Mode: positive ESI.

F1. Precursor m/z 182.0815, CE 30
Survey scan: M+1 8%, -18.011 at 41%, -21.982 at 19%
DOMINANT, above 25% of base peak	136.076 [C8H10NO+ (loss of CH2O2)] 164.071 [C9H10NO2+ (loss of H2O)]
MINOR, below 5%	182.081 [precursor]
Result: C9H12NO3+; most likely C9H11NO3 as [M+H]+. No structure assigned. RT = 1.8 min.
Possible structures for C9H11NO3 [M+H]+ (probability): Tyrosine, NC(Cc1ccc(O)cc1)C(=O)O, p=0.13 | none of these, p=0.87

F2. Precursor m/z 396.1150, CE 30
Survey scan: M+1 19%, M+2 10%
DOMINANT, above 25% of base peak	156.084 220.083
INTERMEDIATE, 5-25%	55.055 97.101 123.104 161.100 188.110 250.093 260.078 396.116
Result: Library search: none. Candidate ion formulas, none certain: C15H26NO7S2+ (score 0.14, explains 91%). Precursor loses C6H8O6 to 220.083. By mass alone: 97.101 C7H13+, 55.055 C4H7+. RT = 1.9 min

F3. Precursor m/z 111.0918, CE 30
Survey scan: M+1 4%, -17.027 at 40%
DOMINANT, above 25% of base peak	111.092 [precursor]
INTERMEDIATE, 5-25%	69.045 [C3H5N2+ (loss of C3H6)] 70.065 [C4H8N+ (loss of C2H3N)] 93.045
MINOR, below 5%	52.056 70.029 83.061 [C4H7N2+ (loss of C2H4)] 84.081 [C5H10N+ (loss of HCN)] 96.068
Result: Ion formula C6H11N2+; adduct and structure open. RT = 2.0 min

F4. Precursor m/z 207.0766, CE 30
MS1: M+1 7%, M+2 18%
DOMINANT, above 25% of base peak	146.060 [C9H8NO+ (loss of CH3NO2)] 147.044 [C9H7O2+ (loss of CH4N2O)]
INTERMEDIATE, 5-25%	91.054 [C7H7+ (loss of C3H4N2O3)] 105.034 [C7H5O+ (loss of C3H6N2O2)] 119.049 [C8H7O+ (loss of C2H4N2O2)] 133.065 [C9H9O+ (loss of CH2N2O2)] 163.112 175.039
MINOR, below 5%	121.065 [C8H9O+ (loss of C2H2N2O2)] 149.096
Result: C10H11N2O3+; most likely C10H10N2O3 as [M+H]+. No structure assigned. RT = 2.1 min

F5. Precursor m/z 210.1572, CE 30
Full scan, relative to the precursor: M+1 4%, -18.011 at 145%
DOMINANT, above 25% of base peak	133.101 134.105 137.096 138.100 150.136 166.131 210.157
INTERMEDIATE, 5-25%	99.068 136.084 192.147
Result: Ion formula C13H21O2+; adduct and structure open. The selected precursor is its M+1 isotope peak. RT = 2.3 min

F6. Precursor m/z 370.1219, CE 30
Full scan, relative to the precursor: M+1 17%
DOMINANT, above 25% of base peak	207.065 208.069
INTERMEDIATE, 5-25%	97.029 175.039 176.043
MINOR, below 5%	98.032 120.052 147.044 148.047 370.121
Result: Ion formula C17H21O9+; adduct and structure open. The selected precursor is its M+1 isotope peak. RT = 2.3 min

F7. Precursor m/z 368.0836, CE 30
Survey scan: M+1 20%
DOMINANT, above 25% of base peak	69.070 [C5H9+] 128.053 [C6H10NS+] 133.068 [C6H13OS+] 192.051 [C7H14NOS2+ (loss of C6H8O6)] 222.062 232.046 368.083 [precursor]
INTERMEDIATE, 5-25%	103.058 [C5H11S+] 160.079 [C7H14NOS+] 350.073 [C13H20NO6S2+ (loss of H2O)]
Result: Best ion formula, uncertain: C13H22NO7S2+. RT = 2.5 min

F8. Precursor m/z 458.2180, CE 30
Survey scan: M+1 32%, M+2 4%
DOMINANT, above 25% of base peak	381.133 [C22H21O6+ (loss of C3H11NO)] 399.144 [C22H23O7+ (loss of C3H9N)]
INTERMEDIATE, 5-25%	309.112 [C19H17O4+ (loss of C6H15NO3)] 366.110 369.133 [C21H21O6+ (loss of C4H11NO)] 458.218 [precursor]
MINOR, below 5%	137.060 277.086 290.094 349.107
Result: C25H32NO7+; most likely C25H32NO7 as [M]+. No structure assigned. RT = 2.6 min.
Possible structures for C25H32NO7 [M]+ (probability): COc1cc(C2Oc3c(OC)cc(C=CC(=O)OCC[N+](C)(C)C)cc3C2CO)ccc1O (in silico), p=0.11 | none of these, p=0.89

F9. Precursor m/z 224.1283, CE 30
DOMINANT, above 25% of base peak	165.055 [C9H9O3+ (loss of C3H9N)]
INTERMEDIATE, 5-25%	224.128 [precursor]
MINOR, below 5%	121.028 [C7H5O2+ (loss of C5H13NO)] 189.040
Result: C12H18NO3+; most likely C12H18NO3 as [M]+. No structure assigned. The spectrum may be mixed. RT = 2.7 min

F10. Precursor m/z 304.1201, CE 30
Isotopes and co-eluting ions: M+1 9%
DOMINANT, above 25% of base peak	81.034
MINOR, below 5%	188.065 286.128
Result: Best ion formula, uncertain: C13H20NO7+. The selected precursor is its M+2 isotope peak. RT = 2.8 min

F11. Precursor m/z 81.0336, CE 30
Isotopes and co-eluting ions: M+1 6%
DOMINANT, above 25% of base peak	53.039 [C4H5+ (loss of CO)] 81.034 [precursor]
MINOR, below 5%	51.023
Result: Ion formula C5H5O+; adduct and structure open. RT = 2.8 min

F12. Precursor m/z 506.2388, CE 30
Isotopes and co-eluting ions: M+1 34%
DOMINANT, above 25% of base peak	251.091 [C13H15O5+]
INTERMEDIATE, 5-25%	447.165 [C23H27O9+ (loss of C3H9N)] 506.239 [precursor]
MINOR, below 5%	175.039 207.065
Result: Best ion formula, uncertain: C26H36NO9+. RT = 2.8 min

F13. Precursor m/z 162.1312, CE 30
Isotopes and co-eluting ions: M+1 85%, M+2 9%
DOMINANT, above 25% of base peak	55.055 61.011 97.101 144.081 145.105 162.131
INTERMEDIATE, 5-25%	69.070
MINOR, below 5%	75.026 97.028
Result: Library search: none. No confident formula. Precursor loses NH3 to 145.105. RT = 2.8 min

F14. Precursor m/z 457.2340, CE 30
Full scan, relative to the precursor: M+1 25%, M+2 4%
DOMINANT, above 25% of base peak	87.044 [C4H7O2+] 99.044 [C5H7O2+] 130.065 [C9H8N+] 457.233 [precursor]
INTERMEDIATE, 5-25%	123.044 [C7H7O2+] 155.070 [C8H11O3+] 183.065 [C9H11O4+] 216.102 [C13H14NO2+] 251.091 [C13H15O5+]
MINOR, below 5%	275.176 [C16H23N2O2+ (loss of C9H10O4)]
Result: Best ion formula, uncertain: C25H33N2O6+. RT = 2.8 min

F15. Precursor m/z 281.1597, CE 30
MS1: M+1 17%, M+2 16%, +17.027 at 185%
DOMINANT, above 25% of base peak	57.070 [C4H9+] 63.044 [C2H7O2+] 81.034 [C5H5O+] 82.037 85.029 [C4H5O2+ (loss of C8H20O5)] 119.107 [C6H15O2+ (loss of C6H10O5)] 184.069 246.070
INTERMEDIATE, 5-25%	160.039 183.066 [C9H11O4+ (loss of C3H14O3)]
Result: Ion formula C12H25O7+; adduct and structure open. Another ion of the same compound would help confirm this. RT = 2.8 min

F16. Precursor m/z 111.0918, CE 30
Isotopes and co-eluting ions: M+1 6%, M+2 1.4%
DOMINANT, above 25% of base peak	111.092 [precursor]
INTERMEDIATE, 5-25%	70.065 [C4H8N+ (loss of C2H3N)]
MINOR, below 5%	84.081 [C5H10N+ (loss of HCN)]
Result: Ion formula C6H11N2+; adduct and structure open. A better scan would help confirm this. RT = 2.9 min

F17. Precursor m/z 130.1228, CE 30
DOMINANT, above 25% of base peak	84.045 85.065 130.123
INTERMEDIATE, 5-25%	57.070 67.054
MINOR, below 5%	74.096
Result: Best ion formula, uncertain: C7H16NO+. The spectrum may be mixed. RT = 2.9 min

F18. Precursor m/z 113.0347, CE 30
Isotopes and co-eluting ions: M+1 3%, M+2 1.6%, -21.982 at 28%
DOMINANT, above 25% of base peak	70.029 [C3H4NO+ (loss of HNCO)] 113.035 [precursor]
INTERMEDIATE, 5-25%	96.008 [C4H2NO2+ (loss of NH3)]
MINOR, below 5%	67.055 71.049 95.013 95.024 [C4H3N2O+ (loss of H2O)] 95.049
Result: Likely Uracil, O=c1cc[nH]c(=O)[nH]1 (C4H4N2O2, [M+H]+). Likely class: Diazines. RT = 3.0 min.
Possible structures for C4H4N2O2 [M+H]+ (probability): Uracil, O=c1cc[nH]c(=O)[nH]1, p=0.81 | none of these, p=0.19

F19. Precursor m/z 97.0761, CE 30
DOMINANT, above 25% of base peak	97.076 [precursor]
INTERMEDIATE, 5-25%	56.050 [C3H6N+ (loss of C2H3N)] 69.034
MINOR, below 5%	69.045 [C3H5N2+ (loss of C2H4)] 70.065 [C4H8N+ (loss of HCN)] 82.053
Result: Ion formula C5H9N2+; adduct and structure open. The spectrum may be mixed. RT = 3.0 min

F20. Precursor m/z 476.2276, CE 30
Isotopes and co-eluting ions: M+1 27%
DOMINANT, above 25% of base peak	221.081 [C12H13O4+]
INTERMEDIATE, 5-25%	177.055 [C10H9O3+] 417.155 [C22H25O8+ (loss of C3H9N)] 476.228 [precursor]
Result: Best ion formula, uncertain: C25H34NO8+. RT = 3.0 min

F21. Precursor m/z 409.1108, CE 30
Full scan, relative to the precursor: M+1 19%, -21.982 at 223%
DOMINANT, above 25% of base peak	185.042 [C6H10NaO5+] 247.058 [C11H12NaO5+ (loss of C6H10O5)] 409.111 [precursor]
MINOR, below 5%	265.069
Result: [M+Na]+ of C17H22O10; a weak lead is Sinapoylhexoside, COc1cc(C=CC(=O)OC2OC(CO)C(O)C(O)C2O)cc(OC)c1O or something close to it. RT = 3.1 min.
Possible structures for C17H22O10 [M+Na]+ (probability): Sinapoylhexoside, COc1cc(C=CC(=O)OC2OC(CO)C(O)C(O)C2O)cc(OC)c1O, p=0.13 | Sinapic acid O-glucoside, COc1cc(C=CC(=O)O)cc(OC)c1OC1OC(CO)C(O)C(O)C1O, p=0.07 | none of these, p=0.80

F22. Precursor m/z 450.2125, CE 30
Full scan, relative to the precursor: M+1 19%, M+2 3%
DOMINANT, above 25% of base peak	195.065 [C10H11O4+]
INTERMEDIATE, 5-25%	151.039 [C8H7O3+] 391.139 [C20H23O8+ (loss of C3H9N)] 450.212 [precursor]
Result: C23H32NO8+; most likely C23H32NO8 as [M]+. No structure assigned. RT = 3.2 min.
Possible structures for C23H32NO8 [M]+ (probability): COc1cc(C(O)C(CO)Oc2ccc(C(=O)OCC[N+](C)(C)C)cc2OC)ccc1O (in silico), p=0.20 | none of these, p=0.80

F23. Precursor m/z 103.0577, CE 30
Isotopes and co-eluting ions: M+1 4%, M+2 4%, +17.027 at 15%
DOMINANT, above 25% of base peak	61.011 [C2H5S+ (loss of C3H6)] 103.058 [precursor]
MINOR, below 5%	55.055 [C4H7+ (loss of CH4S)]
Result: Ion formula C5H11S+; adduct and structure open. RT = 3.2 min.
Possible structures for C5H12OS [M+H-H2O]+ (probability): 4-methylsulanylbutan-2-ol, CSCCC(C)O, p=0.21 | 4-(Methylthio)butanol, CSCCCCO, p=0.07 | none of these, p=0.72

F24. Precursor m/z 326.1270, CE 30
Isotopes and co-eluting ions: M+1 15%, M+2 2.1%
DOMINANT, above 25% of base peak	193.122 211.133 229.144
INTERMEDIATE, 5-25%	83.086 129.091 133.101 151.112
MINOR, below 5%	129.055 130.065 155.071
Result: C12H24NO7S+; most likely C12H20O7S as [M+NH4]+. No structure assigned. Much of the strong signal is not assigned to this ion. RT = 3.5 min

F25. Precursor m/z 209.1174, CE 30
DOMINANT, above 25% of base peak	55.055 [C4H7+ (loss of C8H10O3)] 83.049 [C5H7O+ (loss of C7H10O2)] 83.086 [C6H11+ (loss of C6H6O3)] 109.065 [C7H9O+ (loss of C5H8O2)] 109.101 [C8H13+ (loss of C4H4O3)] 151.112 [C10H15O+ (loss of C2H2O2)] 167.143
INTERMEDIATE, 5-25%	107.086 [C8H11+ (loss of C4H6O3)] 125.096 [C8H13O+ (loss of C4H4O2)] 149.096 [C10H13O+ (loss of C2H4O2)]
Result: Ion formula C12H17O3+; adduct and structure open. The spectrum may be mixed. RT = 3.7 min

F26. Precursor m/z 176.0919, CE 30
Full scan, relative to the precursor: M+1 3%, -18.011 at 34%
DOMINANT, above 25% of base peak	84.044 [C4H6NO+ (loss of C3H8O3)] 130.032 140.071 [C7H10NO2+ (loss of 2 H2O)] 158.081 [C7H12NO3+ (loss of H2O)] 176.092 [precursor]
INTERMEDIATE, 5-25%	86.006 90.055 [C3H8NO2+ (loss of C4H6O2)] 100.076 [C5H10NO+ (loss of C2H4O3)] 112.022 148.043
Result: C7H14NO4+; most likely C7H13NO4 as [M+H]+. No structure assigned. RT = 3.7 min

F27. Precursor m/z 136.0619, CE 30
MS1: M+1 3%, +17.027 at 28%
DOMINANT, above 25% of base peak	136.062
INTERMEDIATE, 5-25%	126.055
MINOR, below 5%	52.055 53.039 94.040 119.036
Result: Ion formula C5H6N5+; adduct and structure open. RT = 3.7 min

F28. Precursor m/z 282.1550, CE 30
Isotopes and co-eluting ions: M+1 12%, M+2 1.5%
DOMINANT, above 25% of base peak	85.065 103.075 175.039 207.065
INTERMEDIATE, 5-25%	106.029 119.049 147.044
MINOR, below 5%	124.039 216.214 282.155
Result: C11H24NO7+; most likely C11H20O7 as [M+NH4]+. No structure assigned. Much of the strong signal is not assigned to this ion. RT = 3.9 min

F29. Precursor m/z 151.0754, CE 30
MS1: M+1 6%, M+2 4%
DOMINANT, above 25% of base peak	69.034 [C4H5O+ (loss of C5H6O)] 89.060 109.065 [C7H9O+ (loss of C2H2O)] 123.080 [C8H11O+ (loss of CO)] 151.075 [precursor]
INTERMEDIATE, 5-25%	87.044 [C4H7O2+ (loss of C5H4)] 95.086 [C7H11+ (loss of C2O2)] 105.070 [C8H9+ (loss of CH2O2)] 133.031 133.065 [C9H9O+ (loss of H2O)]
Result: Ion formula C9H11O2+; adduct and structure open. A better scan would help confirm this. RT = 4.0 min

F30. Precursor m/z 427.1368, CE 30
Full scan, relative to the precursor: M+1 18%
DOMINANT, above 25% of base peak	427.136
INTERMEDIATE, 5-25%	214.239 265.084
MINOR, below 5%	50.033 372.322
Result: Ion formula C21H24NaO8+; adduct and structure open. A better scan would help confirm this. RT = 4.0 min

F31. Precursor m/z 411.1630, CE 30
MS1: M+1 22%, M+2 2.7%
DOMINANT, above 25% of base peak	249.110 [C12H18NaO4+ (loss of C6H10O5)] 411.160 [precursor]
MINOR, below 5%	110.060
Result: Best ion formula, uncertain: C18H28NaO9+. RT = 4.0 min

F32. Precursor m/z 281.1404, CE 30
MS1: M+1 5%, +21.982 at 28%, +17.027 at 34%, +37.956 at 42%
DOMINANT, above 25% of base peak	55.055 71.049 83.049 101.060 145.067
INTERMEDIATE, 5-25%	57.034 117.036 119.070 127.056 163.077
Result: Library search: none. No confident formula. By mass alone: 119.070 C5H11O3+, 101.060 C5H9O2+, 83.049 C5H7O+, 71.049 C4H7O+, 57.034 C3H5O+, 55.055 C4H7+. RT = 4.1 min

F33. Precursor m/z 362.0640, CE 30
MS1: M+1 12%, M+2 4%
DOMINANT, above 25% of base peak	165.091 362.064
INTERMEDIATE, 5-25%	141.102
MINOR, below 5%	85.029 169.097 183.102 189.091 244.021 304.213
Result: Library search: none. Candidate ion formulas, none certain: C16H16N3O3S2+ (score 0.11, explains 88%). By mass alone: 141.102 C7H13N2O+. RT = 4.1 min

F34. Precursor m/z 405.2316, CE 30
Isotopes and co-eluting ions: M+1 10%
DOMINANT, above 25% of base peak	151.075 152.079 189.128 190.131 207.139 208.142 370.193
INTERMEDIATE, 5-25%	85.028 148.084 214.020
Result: Ion formula C19H34NO8+; adduct and structure open. The selected precursor is its M+1 isotope peak. RT = 4.1 min

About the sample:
Sample origin: Arabidopsis thaliana
MS platform: Thermo Q Exactive HF hybrid Orbitrap
Method: HILIC amide, positive mode
Material: plant tissue
Data set: Arabidopsis Nit1 knockout metabolomics
Accession: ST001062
